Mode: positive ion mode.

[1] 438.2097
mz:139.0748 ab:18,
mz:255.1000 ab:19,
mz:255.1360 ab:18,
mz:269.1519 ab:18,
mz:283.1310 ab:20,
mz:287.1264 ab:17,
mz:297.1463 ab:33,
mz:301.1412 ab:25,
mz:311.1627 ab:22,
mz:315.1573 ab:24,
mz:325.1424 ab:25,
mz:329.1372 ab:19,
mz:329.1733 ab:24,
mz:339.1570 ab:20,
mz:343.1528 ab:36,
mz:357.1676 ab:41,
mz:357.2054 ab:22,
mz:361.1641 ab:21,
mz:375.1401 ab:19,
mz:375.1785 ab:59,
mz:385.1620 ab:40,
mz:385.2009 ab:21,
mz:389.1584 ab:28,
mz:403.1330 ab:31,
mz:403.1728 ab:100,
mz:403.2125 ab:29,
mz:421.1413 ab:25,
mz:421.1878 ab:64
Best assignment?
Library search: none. Formula: undetermined. RT 6.7 min.

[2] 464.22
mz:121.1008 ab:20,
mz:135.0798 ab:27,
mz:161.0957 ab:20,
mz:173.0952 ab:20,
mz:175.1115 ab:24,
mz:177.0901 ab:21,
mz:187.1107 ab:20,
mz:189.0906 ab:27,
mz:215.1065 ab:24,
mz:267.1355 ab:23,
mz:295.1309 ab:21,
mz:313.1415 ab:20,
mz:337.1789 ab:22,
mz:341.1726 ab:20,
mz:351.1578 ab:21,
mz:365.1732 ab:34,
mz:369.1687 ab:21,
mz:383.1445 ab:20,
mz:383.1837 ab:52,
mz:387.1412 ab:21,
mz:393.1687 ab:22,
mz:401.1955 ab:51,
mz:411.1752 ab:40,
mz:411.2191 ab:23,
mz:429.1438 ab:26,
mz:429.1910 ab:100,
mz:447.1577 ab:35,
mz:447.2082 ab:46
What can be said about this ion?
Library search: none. Formula: undetermined. Small ions: 135.0798 C9H11O+, 121.1008 C9H13+. RT 6.7 min.

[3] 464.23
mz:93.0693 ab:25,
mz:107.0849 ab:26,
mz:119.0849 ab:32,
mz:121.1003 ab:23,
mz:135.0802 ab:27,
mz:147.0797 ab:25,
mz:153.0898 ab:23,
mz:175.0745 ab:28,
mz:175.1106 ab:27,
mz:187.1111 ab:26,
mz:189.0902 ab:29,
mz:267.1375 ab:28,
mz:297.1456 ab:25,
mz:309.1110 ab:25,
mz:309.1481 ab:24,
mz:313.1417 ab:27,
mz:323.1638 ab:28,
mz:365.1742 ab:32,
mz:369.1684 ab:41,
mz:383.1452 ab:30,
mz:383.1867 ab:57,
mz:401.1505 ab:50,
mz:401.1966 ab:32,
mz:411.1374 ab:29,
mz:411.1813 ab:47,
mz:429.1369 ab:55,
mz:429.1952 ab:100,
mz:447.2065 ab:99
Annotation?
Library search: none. Formula: undetermined. Small ions: 135.0802 C9H11O+, 121.1003 C9H13+, 119.0849 C9H11+, 107.0849 C8H11+, 93.0693 C7H9+. RT 6.5 min.

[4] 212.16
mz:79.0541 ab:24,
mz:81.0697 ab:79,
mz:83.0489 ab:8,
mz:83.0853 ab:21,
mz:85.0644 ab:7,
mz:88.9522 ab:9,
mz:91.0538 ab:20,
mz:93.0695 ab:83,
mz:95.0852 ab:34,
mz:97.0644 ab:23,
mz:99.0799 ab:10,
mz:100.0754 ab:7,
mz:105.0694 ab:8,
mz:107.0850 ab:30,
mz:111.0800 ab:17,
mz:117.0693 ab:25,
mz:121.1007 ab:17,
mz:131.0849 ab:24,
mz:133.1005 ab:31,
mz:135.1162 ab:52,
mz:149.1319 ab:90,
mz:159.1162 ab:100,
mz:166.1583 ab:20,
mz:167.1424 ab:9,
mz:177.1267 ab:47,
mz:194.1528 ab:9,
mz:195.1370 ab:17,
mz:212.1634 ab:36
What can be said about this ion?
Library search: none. Formula: undetermined. RT 6.6 min.

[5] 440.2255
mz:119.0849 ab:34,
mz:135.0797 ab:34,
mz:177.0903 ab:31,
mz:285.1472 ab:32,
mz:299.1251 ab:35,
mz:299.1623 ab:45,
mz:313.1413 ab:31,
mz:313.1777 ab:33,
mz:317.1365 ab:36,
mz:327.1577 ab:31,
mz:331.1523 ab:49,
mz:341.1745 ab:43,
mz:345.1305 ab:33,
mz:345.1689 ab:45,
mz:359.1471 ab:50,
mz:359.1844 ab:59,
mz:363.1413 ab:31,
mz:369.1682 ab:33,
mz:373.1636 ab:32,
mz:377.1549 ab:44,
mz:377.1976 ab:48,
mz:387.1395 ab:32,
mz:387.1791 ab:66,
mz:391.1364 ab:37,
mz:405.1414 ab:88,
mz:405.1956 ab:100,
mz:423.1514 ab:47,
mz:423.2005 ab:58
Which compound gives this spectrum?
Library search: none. Formula: undetermined. Small ions: 135.0797 C9H11O+, 119.0849 C9H11+. RT 6.7 min.

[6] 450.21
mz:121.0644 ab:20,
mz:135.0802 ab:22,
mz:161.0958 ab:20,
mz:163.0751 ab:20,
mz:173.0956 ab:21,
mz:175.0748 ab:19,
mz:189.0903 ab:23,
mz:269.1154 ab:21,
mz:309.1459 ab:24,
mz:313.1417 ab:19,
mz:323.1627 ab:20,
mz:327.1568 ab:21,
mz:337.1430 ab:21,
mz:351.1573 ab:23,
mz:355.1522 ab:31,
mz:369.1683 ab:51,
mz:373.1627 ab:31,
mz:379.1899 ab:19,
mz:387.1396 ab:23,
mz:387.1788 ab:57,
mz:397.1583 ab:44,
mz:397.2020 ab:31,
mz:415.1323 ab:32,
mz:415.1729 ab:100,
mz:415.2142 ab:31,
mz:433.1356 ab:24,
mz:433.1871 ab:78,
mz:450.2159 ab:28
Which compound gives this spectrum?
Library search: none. Formula: undetermined. Small ions: 135.0802 C9H11O+, 121.0644 C8H9O+. RT 6.4 min.

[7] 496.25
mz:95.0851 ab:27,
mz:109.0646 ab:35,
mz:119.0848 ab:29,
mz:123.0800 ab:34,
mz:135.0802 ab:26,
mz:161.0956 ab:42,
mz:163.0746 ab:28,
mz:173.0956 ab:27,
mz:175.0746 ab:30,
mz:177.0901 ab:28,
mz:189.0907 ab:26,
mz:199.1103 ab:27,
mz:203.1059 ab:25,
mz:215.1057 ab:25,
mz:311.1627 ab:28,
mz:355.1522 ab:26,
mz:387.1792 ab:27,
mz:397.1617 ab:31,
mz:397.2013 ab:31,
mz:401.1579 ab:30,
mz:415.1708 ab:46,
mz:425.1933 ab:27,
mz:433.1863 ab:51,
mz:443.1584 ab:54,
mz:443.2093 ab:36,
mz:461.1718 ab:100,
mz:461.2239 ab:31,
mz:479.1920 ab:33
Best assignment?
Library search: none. Formula: undetermined. Small ions: 135.0802 C9H11O+, 123.0800 C8H11O+, 119.0848 C9H11+, 109.0646 C7H9O+, 95.0851 C7H11+. RT 6.3 min.

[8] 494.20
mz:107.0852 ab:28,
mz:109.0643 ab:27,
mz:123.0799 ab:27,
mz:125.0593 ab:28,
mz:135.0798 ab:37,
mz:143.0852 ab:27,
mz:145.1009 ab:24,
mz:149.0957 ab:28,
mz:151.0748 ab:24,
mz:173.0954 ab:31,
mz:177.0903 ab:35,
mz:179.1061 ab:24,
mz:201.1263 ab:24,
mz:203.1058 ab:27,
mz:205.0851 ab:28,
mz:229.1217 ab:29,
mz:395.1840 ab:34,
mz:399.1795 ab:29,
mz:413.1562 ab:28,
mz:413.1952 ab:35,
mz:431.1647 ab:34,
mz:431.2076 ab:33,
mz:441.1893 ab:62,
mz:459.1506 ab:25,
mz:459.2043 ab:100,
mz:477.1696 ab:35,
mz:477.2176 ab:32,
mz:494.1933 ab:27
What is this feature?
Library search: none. Formula: undetermined. Small ions: 149.0957 C10H13O+, 145.1009 C11H13+, 143.0852 C11H11+, 135.0798 C9H11O+, 125.0593 C7H9O2+, 123.0799 C8H11O+, 109.0643 C7H9O+, 107.0852 C8H11+. RT 6.6 min.

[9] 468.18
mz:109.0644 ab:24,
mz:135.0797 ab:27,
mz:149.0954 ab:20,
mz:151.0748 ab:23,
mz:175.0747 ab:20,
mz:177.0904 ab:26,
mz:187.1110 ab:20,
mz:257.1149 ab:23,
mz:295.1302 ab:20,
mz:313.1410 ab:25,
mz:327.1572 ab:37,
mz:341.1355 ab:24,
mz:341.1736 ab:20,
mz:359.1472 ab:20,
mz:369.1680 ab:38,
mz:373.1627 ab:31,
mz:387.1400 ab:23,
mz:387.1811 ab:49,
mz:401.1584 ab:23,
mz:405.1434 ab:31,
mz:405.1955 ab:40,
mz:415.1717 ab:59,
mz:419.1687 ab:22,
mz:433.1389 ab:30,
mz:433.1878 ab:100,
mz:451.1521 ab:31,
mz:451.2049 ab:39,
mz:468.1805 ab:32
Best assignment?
Reads as metal adduct ion. RT 6.2 min.

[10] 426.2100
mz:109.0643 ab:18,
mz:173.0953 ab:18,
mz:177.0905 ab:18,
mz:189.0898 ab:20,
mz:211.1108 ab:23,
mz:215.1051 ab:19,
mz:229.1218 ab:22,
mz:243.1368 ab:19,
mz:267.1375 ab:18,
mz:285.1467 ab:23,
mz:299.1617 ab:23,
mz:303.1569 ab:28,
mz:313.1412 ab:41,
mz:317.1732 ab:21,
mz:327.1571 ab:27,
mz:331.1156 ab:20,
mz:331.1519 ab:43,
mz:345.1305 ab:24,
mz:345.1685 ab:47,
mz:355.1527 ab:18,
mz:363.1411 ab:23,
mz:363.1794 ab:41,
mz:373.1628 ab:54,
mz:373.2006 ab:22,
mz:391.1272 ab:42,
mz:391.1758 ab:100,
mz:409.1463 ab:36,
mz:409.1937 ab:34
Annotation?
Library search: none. Formula: undetermined. Small ions: 109.0643 C7H9O+. RT 6.4 min.

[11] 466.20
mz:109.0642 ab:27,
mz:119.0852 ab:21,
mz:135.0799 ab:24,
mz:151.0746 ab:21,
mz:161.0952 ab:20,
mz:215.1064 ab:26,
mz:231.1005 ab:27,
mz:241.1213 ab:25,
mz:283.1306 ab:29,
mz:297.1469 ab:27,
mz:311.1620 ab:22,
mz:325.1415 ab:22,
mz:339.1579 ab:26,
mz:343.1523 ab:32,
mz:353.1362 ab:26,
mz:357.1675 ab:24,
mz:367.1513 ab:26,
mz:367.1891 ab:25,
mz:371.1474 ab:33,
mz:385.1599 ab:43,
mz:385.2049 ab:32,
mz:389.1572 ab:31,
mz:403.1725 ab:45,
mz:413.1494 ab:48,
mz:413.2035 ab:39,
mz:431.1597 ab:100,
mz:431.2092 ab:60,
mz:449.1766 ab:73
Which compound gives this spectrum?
Reads as calcium adduct ion (CaC18H38N2O7S+). RT 6.4 min.

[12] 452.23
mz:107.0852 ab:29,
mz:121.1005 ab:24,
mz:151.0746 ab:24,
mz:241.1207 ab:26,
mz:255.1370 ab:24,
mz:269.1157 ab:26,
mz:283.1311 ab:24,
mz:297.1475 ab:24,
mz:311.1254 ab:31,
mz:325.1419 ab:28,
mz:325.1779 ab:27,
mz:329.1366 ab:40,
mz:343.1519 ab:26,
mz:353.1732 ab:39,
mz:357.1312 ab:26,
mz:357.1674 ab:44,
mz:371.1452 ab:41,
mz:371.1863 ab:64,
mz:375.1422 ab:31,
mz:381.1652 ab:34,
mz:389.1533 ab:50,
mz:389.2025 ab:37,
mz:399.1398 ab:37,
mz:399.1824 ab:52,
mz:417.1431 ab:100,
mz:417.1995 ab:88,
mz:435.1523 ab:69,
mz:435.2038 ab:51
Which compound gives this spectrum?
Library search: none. Formula: undetermined. Small ions: 121.1005 C9H13+, 107.0852 C8H11+. RT 6.3 min.

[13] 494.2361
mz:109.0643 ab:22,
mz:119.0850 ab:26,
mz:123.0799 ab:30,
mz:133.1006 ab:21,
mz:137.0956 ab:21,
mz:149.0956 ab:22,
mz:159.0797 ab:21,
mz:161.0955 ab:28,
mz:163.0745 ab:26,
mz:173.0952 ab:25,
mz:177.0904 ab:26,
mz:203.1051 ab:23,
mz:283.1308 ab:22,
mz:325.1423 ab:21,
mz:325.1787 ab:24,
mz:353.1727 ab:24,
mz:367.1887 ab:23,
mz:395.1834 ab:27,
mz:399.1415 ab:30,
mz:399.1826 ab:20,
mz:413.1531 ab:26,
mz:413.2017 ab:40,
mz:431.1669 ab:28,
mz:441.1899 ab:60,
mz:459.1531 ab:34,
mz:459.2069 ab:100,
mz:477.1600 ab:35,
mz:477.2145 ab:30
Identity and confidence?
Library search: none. Formula: undetermined. Small ions: 149.0956 C10H13O+, 137.0956 C9H13O+, 133.1006 C10H13+, 123.0799 C8H11O+, 119.0850 C9H11+, 109.0643 C7H9O+. RT 6.4 min.

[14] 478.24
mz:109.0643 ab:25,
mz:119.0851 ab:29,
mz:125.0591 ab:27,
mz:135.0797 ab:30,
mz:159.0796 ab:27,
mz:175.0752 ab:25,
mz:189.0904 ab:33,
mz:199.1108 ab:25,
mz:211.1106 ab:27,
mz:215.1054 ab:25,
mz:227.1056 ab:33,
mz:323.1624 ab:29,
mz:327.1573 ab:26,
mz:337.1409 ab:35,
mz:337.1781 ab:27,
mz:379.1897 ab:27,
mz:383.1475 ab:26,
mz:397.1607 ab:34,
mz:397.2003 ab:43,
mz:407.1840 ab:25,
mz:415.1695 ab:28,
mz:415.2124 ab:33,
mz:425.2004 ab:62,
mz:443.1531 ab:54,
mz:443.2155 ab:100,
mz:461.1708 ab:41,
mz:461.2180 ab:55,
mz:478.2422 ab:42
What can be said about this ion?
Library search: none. Formula: undetermined. Small ions: 135.0797 C9H11O+, 125.0591 C7H9O2+, 119.0851 C9H11+, 109.0643 C7H9O+. RT 6.7 min.

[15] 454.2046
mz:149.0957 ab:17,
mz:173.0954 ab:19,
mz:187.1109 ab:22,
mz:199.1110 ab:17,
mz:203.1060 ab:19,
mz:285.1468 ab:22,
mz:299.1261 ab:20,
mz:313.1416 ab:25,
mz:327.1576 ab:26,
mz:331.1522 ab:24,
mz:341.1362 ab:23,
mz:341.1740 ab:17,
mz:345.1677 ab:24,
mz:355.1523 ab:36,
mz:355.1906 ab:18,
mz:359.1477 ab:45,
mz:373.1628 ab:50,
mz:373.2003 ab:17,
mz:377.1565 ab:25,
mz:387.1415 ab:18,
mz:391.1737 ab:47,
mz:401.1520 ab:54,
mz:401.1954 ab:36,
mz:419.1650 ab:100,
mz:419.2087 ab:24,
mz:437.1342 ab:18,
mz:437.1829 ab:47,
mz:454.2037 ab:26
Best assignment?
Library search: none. Formula: undetermined. Small ions: 149.0957 C10H13O+. RT 6.1 min.

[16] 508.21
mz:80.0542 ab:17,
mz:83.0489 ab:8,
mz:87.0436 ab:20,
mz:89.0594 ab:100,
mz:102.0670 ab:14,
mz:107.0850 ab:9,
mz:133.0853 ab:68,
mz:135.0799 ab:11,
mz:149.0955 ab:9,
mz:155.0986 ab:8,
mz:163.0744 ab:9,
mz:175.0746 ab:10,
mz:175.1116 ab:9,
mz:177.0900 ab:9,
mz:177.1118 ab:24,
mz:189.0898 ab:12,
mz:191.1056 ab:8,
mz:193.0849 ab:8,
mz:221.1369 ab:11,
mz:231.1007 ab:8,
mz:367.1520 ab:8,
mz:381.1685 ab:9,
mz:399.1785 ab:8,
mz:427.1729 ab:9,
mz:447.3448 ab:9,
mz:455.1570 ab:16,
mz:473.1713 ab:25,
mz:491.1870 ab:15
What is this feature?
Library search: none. Formula: undetermined. Small ions: 149.0955 C10H13O+, 135.0799 C9H11O+, 133.0853 C6H13O3+, 107.0850 C8H11+, 89.0594 C4H9O2+, 87.0436 C4H7O2+, 83.0489 C5H7O+. Often a marker: 133.0853 (polyethylene glycol unit), 89.0594 (polyethylene glycol unit); isomers are possible. RT 6.2 min.

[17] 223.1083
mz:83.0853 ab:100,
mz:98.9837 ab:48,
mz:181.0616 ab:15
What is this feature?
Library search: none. Formula: undetermined. Small ions: 83.0853 C6H11+. RT 6.2 min.

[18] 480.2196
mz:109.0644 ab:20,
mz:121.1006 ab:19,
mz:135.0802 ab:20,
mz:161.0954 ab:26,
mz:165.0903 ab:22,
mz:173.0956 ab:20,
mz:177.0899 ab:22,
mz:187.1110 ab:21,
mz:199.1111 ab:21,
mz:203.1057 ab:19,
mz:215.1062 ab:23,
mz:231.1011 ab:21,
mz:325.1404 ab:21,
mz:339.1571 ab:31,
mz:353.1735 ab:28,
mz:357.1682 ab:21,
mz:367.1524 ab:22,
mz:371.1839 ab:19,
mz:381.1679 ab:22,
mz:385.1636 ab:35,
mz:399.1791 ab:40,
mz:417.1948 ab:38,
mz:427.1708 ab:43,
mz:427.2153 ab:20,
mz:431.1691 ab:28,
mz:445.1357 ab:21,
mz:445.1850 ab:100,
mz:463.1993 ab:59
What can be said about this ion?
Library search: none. Formula: undetermined. Small ions: 135.0802 C9H11O+, 121.1006 C9H13+, 109.0644 C7H9O+. RT 6.3 min.

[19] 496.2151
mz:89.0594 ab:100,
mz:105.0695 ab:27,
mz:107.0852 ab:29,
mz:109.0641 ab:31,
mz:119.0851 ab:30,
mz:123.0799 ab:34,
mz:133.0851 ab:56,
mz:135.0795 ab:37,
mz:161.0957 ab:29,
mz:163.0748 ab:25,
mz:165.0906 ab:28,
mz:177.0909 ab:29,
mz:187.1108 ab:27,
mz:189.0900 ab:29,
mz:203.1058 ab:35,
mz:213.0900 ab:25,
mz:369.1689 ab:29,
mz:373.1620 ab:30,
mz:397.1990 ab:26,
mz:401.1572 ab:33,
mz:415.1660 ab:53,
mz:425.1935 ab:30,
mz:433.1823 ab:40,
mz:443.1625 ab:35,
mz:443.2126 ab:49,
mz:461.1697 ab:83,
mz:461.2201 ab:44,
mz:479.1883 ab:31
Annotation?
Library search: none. Formula: undetermined. Small ions: 165.0906 C10H13O2+, 133.0851 C6H13O3+, 123.0799 C8H11O+, 119.0851 C9H11+, 109.0641 C7H9O+, 107.0852 C8H11+, 105.0695 C8H9+, 89.0594 C4H9O2+. Often a marker: 133.0851 (polyethylene glycol unit), 89.0594 (polyethylene glycol unit); isomers are possible. RT 6.6 min.

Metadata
Source given for the study: environmental samples
Instrument: Q Exactive
Study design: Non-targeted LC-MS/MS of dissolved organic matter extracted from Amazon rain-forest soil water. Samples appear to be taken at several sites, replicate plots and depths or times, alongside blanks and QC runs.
Setting: Amazon rain-forest soil
Method: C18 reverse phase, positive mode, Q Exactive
Extract: solid phase extraction (PPL), methanol
Material: soil dissolved organic matter
Study: Soil DOM
